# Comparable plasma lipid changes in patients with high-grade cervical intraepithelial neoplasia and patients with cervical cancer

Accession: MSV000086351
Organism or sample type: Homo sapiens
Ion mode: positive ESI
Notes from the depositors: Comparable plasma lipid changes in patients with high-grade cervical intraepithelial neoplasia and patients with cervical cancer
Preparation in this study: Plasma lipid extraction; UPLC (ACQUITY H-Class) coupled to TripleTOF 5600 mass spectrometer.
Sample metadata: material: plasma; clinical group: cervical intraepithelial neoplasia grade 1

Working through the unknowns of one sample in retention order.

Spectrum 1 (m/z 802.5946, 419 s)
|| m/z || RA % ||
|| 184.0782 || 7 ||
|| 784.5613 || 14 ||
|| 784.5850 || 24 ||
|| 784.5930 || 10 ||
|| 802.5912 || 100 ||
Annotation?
Ion formula probably C44H85NO9P+. The call may need more than this one scan.

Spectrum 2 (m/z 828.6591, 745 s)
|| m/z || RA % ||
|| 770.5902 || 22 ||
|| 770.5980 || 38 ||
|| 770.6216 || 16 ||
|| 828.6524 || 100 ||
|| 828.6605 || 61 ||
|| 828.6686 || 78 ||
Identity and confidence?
Ion formula probably C47H92N2O7P+. The selected precursor is its M+1 isotope peak. (p = 0.51)

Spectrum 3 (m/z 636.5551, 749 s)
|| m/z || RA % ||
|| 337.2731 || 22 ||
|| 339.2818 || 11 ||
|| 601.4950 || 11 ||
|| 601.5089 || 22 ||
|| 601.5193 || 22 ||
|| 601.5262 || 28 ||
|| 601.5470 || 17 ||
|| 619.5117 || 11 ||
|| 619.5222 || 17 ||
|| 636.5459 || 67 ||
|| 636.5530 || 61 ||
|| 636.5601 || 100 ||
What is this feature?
Ion formula probably C39H74NO5+.

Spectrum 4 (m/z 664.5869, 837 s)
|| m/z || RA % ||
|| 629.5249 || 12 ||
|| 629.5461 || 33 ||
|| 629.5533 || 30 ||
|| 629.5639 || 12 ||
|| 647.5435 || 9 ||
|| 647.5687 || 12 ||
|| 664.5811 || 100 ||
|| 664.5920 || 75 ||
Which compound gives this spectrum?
Ion formula probably C41H78NO5+.

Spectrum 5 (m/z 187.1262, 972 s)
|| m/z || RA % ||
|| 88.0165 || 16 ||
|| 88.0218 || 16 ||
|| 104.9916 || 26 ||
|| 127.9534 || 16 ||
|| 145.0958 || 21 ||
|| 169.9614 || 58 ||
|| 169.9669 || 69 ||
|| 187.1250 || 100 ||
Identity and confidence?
Ion formula probably C9H19N2S+. The call may need more than this one scan.
